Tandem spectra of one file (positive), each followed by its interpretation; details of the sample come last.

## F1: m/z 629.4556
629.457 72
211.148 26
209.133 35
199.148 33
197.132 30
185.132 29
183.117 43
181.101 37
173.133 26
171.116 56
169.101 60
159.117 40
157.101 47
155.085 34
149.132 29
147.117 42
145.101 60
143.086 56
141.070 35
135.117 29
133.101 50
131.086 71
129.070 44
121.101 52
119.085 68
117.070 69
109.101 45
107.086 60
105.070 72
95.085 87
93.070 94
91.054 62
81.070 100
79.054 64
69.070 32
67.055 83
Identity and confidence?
Tentative formulas, best first: C42H61O4+ (score 0.69, explains 100%). The first would be C42H60O4 as [M+H]+. Assuming C42H61O4+: main product ions: 211.148 C16H19+, 209.133 C16H17+, 199.148 C15H19+, 197.132 C15H17+, 185.132 C14H17+, 183.117 C14H15+, 181.101 C14H13+, 173.133 C13H17+, 171.116 C13H15+, 169.101 C13H13+, 159.117 C12H15+, 157.101 C12H13+, 155.085 C12H11+, 149.132 C11H17+, 147.117 C11H15+, 145.101 C11H13+, 143.086 C11H11+, 141.070 C11H9+, 135.117 C10H15+, 131.086 C10H11+, 129.070 C10H9+, 119.085 C9H11+, 117.070 C9H9+, 109.101 C8H13+, 107.086 C8H11+, 105.070 C8H9+, 95.085 C7H11+, 93.070 C7H9+, 91.054 C7H7+, 81.070 C6H9+, 79.054 C6H7+, 69.070 C5H9+, 67.055 C5H7+. It comes off at 393 s.

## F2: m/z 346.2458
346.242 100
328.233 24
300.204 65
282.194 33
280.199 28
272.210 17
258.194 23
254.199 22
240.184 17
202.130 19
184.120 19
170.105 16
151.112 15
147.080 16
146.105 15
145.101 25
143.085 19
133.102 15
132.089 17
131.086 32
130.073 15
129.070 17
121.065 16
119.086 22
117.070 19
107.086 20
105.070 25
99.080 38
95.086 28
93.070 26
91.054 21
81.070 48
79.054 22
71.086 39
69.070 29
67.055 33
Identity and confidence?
Composition C22H33O3+; not identified further. What was isolated is the M+1 isotope of that ion. It comes off at 394 s.

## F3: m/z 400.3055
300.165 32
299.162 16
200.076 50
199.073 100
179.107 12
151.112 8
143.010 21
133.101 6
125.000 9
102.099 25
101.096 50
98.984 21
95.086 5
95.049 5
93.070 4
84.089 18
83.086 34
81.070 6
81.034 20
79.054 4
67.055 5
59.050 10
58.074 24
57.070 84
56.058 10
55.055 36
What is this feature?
C22H42NO5+; most likely C22H38O5 as [M+NH4]+. No structure assigned. Some main peaks are unassigned, so the spectrum may be mixed. It comes off at 394 s.

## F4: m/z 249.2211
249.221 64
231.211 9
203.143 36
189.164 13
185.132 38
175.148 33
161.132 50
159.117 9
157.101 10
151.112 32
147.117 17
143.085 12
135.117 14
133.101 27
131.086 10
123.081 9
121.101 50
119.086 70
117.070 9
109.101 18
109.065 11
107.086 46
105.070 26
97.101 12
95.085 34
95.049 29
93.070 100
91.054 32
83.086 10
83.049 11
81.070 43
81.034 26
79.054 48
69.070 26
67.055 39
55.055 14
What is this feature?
Composition C17H29O+; not identified further. This scan alone may not settle the call. It comes off at 397 s.
Peak assignments: 249.221 precursor; 231.211 C17H27+ (H2O lost); 189.164 C14H21+ (C3H8O lost); 175.148 C13H19+ (C4H10O lost); 161.132 C12H17+ (C5H12O lost); 151.112 C10H15O+ (C7H14 lost); 147.117 C11H15+; 135.117 C10H15+; 131.086 C10H11+; 123.081 C8H11O+; 119.086 C9H11+; 117.070 C9H9+; 109.101 C8H13+; 109.065 C7H9O+; 107.086 C8H11+; 105.070 C8H9+; 97.101 C7H13+; 95.085 C7H11+; 95.049 C6H7O+; 93.070 C7H9+; 91.054 C7H7+; 83.086 C6H11+; 83.049 C5H7O+; 81.070 C6H9+; 81.034 C5H5O+; 79.054 C6H7+; 69.070 C5H9+; 67.055 C5H7+; 55.055 C4H7+

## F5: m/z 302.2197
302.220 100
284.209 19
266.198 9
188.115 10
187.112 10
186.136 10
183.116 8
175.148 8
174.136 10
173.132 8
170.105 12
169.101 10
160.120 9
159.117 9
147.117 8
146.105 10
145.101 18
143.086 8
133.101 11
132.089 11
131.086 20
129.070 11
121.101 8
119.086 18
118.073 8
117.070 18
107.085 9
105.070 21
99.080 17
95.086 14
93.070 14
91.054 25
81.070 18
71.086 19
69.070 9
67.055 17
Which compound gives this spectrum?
Composition C20H29O2+; not identified further. What was isolated is the M+1 isotope of that ion. It comes off at 399 s.

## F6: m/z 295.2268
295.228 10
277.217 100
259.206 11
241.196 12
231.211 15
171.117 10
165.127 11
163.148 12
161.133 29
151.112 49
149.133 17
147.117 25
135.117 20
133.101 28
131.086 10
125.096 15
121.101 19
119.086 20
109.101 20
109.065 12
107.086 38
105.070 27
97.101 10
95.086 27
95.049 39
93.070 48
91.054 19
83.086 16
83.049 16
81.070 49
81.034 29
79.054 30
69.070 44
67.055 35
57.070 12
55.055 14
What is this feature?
Tentatively the lipid FA 18:3;O (C18H30O3, [M+H]+). It comes off at 401 s.
Peak assignments: 295.228 precursor; 277.217 C18H29O2+ (H2O lost); 259.206 C18H27O+ (2 H2O lost); 241.196 C18H25+ (3 H2O lost); 231.211 C17H27+ (CH2O2 + H2O lost); 165.127 C11H17O+; 163.148 C12H19+; 161.133 C12H17+; 151.112 C10H15O+; 149.133 C11H17+; 147.117 C11H15+; 135.117 C10H15+; 131.086 C10H11+; 125.096 C8H13O+; 119.086 C9H11+; 109.101 C8H13+; 109.065 C7H9O+; 107.086 C8H11+; 105.070 C8H9+; 97.101 C7H13+; 95.086 C7H11+; 95.049 C6H7O+; 93.070 C7H9+; 91.054 C7H7+; 83.086 C6H11+; 83.049 C5H7O+; 81.070 C6H9+; 81.034 C5H5O+; 79.054 C6H7+; 69.070 C5H9+; 67.055 C5H7+; 57.070 C4H9+; 55.055 C4H7+

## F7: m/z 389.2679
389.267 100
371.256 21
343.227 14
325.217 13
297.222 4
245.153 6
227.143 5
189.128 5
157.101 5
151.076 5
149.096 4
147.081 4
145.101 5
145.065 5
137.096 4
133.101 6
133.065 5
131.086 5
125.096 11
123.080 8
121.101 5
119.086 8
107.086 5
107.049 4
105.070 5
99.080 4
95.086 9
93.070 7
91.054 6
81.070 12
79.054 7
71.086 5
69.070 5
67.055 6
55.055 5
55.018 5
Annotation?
Composition C24H37O4+; not identified further. It comes off at 402 s.
Peak assignments: 389.267 precursor; 343.227 C22H31O3+ (C2H6O lost); 325.217 C22H29O2+ (C2H8O2 lost); 297.222 C21H29O+ (C3H8O3 lost); 245.153 C16H21O2+; 227.143 C16H19O+; 189.128 C13H17O+; 157.101 C12H13+; 151.076 C9H11O2+; 149.096 C10H13O+; 147.081 C10H11O+; 145.101 C11H13+; 145.065 C10H9O+; 137.096 C9H13O+; 133.065 C9H9O+; 131.086 C10H11+; 125.096 C8H13O+; 123.080 C8H11O+; 119.086 C9H11+; 107.086 C8H11+; 107.049 C7H7O+; 105.070 C8H9+; 99.080 C6H11O+; 95.086 C7H11+; 93.070 C7H9+; 91.054 C7H7+; 81.070 C6H9+; 79.054 C6H7+; 71.086 C5H11+; 69.070 C5H9+; 67.055 C5H7+; 55.055 C4H7+; 55.018 C3H3O+

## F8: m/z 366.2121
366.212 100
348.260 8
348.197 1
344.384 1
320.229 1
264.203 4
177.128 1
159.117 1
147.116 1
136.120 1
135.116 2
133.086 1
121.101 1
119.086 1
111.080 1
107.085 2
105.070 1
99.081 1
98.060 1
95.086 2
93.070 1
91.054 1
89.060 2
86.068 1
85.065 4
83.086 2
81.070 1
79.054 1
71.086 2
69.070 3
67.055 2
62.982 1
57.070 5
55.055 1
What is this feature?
Best ion formula, uncertain: C16H32NO8+. It comes off at 407 s.
Peak assignments: 366.212 precursor; 177.128 C12H17O+; 159.117 C12H15+; 147.116 C11H15+; 135.116 C10H15+; 119.086 C9H11+; 111.080 C7H11O+; 107.085 C8H11+; 105.070 C8H9+; 99.081 C6H11O+; 98.060 C5H8NO+; 95.086 C7H11+; 93.070 C7H9+; 91.054 C7H7+; 89.060 C4H9O2+; 85.065 C5H9O+; 83.086 C6H11+; 81.070 C6H9+; 79.054 C6H7+; 71.086 C5H11+; 69.070 C5H9+; 67.055 C5H7+; 57.070 C4H9+; 55.055 C4H7+

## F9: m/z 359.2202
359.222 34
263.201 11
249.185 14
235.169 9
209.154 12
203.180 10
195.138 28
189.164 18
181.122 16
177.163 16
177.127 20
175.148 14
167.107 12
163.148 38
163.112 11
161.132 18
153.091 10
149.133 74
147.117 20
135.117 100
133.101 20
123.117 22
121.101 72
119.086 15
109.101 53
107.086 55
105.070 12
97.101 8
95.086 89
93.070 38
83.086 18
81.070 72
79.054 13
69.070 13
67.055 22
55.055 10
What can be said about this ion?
Best ion formula, uncertain: C22H31O4+. It comes off at 407 s.
Peak assignments: 359.222 precursor; 263.201 C17H27O2+ (C5H4O2 lost); 249.185 C16H25O2+; 235.169 C15H23O2+; 209.154 C13H21O2+; 203.180 C15H23+; 195.138 C12H19O2+; 189.164 C14H21+; 181.122 C11H17O2+; 177.163 C13H21+; 177.127 C12H17O+; 175.148 C13H19+; 167.107 C10H15O2+; 163.148 C12H19+; 163.112 C11H15O+; 161.132 C12H17+; 153.091 C9H13O2+; 149.133 C11H17+; 147.117 C11H15+; 135.117 C10H15+; 123.117 C9H15+; 119.086 C9H11+; 109.101 C8H13+; 107.086 C8H11+; 105.070 C8H9+; 97.101 C7H13+; 95.086 C7H11+; 93.070 C7H9+; 83.086 C6H11+; 81.070 C6H9+; 79.054 C6H7+; 69.070 C5H9+; 67.055 C5H7+; 55.055 C4H7+

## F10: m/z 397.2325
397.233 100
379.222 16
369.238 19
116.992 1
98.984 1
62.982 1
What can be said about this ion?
Mass differences fit H2O to 379.222, CO to 369.238. It comes off at 407 s.

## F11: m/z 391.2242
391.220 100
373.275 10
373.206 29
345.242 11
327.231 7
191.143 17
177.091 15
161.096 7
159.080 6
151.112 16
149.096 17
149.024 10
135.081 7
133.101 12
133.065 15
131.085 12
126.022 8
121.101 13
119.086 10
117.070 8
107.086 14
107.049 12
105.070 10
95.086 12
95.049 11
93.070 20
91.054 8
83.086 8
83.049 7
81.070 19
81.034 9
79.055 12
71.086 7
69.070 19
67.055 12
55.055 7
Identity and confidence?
Fragments with one fitting formula: 151.112 C10H15O+, 149.096 C10H13O+, 135.081 C9H11O+, 131.085 C10H11+, 119.086 C9H11+, 117.070 C9H9+, 107.086 C8H11+, 107.049 C7H7O+, 105.070 C8H9+, 95.086 C7H11+, 95.049 C6H7O+, 93.070 C7H9+, 91.054 C7H7+, 83.086 C6H11+, 83.049 C5H7O+, 81.070 C6H9+, 81.034 C5H5O+, 79.055 C6H7+, 71.086 C5H11+, 69.070 C5H9+, 67.055 C5H7+, 55.055 C4H7+. It comes off at 408 s.

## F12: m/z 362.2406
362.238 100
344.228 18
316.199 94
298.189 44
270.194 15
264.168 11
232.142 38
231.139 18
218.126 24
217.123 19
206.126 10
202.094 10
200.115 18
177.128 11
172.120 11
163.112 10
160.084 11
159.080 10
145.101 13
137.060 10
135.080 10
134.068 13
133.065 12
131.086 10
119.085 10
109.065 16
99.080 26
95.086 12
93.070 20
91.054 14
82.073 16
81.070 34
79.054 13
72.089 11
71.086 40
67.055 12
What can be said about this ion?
Best ion formula, uncertain: C22H33O4+. What was isolated is the M+1 isotope of that ion. It comes off at 408 s.

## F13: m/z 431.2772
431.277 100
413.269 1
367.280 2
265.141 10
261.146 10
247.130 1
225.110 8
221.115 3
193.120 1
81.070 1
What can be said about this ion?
Best ion formula, uncertain: C24H40NaO5+. It comes off at 409 s.
Peak assignments: 431.277 precursor; 265.141 C13H22NaO4+; 261.146 C14H22NaO3+; 247.130 C13H20NaO3+; 225.110 C10H18NaO4+; 221.115 C11H18NaO3+; 193.120 C10H18NaO2+; 81.070 C6H9+

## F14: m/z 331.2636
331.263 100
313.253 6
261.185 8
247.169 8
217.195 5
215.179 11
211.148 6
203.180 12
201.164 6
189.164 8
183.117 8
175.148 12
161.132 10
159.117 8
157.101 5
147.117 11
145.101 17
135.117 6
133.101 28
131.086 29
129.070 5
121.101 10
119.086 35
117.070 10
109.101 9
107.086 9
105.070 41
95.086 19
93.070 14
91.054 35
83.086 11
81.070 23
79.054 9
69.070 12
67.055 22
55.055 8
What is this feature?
C22H35O2+; most likely C22H34O2 as [M+H]+. No structure assigned. Class: Fatty Acyls. It comes off at 409 s.
Peak assignments: 331.263 precursor; 313.253 C22H33O+ (H2O lost); 261.185 C17H25O2+ (C5H10 lost); 247.169 C16H23O2+ (C6H12 lost); 217.195 C16H25+; 215.179 C16H23+; 203.180 C15H23+; 201.164 C15H21+; 189.164 C14H21+; 175.148 C13H19+; 161.132 C12H17+; 159.117 C12H15+; 157.101 C12H13+; 147.117 C11H15+; 145.101 C11H13+; 135.117 C10H15+; 131.086 C10H11+; 129.070 C10H9+; 119.086 C9H11+; 117.070 C9H9+; 109.101 C8H13+; 107.086 C8H11+; 105.070 C8H9+; 95.086 C7H11+; 93.070 C7H9+; 91.054 C7H7+; 83.086 C6H11+; 81.070 C6H9+; 79.054 C6H7+; 69.070 C5H9+; 67.055 C5H7+; 55.055 C4H7+

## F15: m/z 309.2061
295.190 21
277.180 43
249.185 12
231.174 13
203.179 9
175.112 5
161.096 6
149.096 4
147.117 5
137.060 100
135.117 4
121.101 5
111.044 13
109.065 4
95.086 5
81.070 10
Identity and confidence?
C18H29O4+; most likely C18H28O4 as [M+H]+. No structure assigned. It comes off at 411 s.
Peak assignments: 295.190 C17H27O4+ (CH2 lost); 277.180 C17H25O3+ (CH4O lost); 249.185 C16H25O2+ (C2H4O2 lost); 231.174 C16H23O+ (C2H6O3 lost); 203.179 C15H23+; 175.112 C12H15O+; 161.096 C11H13O+; 149.096 C10H13O+; 147.117 C11H15+; 137.060 C8H9O2+; 135.117 C10H15+; 111.044 C6H7O2+; 109.065 C7H9O+; 95.086 C7H11+; 81.070 C6H9+

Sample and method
Source given for the study: environmental samples
MS platform: Q Exactive
Sample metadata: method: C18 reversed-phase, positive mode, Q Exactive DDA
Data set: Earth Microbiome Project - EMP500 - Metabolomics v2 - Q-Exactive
